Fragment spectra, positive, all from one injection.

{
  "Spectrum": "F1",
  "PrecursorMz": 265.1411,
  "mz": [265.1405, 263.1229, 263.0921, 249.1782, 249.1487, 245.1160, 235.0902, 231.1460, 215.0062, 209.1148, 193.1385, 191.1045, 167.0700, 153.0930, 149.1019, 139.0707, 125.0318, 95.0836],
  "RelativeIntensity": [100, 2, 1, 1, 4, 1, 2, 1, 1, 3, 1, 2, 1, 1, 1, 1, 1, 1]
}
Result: Ion formula C15H21O4+; adduct and structure open. A better scan would help confirm this. RT 173 s.

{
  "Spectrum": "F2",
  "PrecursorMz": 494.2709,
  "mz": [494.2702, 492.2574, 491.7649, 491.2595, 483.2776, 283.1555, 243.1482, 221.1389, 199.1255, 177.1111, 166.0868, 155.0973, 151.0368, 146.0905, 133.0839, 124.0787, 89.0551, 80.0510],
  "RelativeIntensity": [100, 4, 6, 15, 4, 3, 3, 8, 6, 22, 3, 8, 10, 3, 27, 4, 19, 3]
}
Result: Best ion formula, uncertain: C26H40NO8+. Another ion of the same compound would help confirm this. RT 174 s.

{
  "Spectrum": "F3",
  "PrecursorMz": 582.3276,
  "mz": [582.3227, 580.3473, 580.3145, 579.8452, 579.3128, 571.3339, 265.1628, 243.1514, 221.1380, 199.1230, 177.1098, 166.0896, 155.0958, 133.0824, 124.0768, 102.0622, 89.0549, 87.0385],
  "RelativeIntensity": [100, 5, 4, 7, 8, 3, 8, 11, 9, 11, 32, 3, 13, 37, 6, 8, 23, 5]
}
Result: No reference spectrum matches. Formula: undetermined. Fragments with one fitting formula: 124.0768 C7H10NO+. RT 179 s.

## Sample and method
Species: Homo sapiens
Acquired on: maXis
Material: skin
Clinical group: healthy
Data set: DrugMetabolism
Keywords: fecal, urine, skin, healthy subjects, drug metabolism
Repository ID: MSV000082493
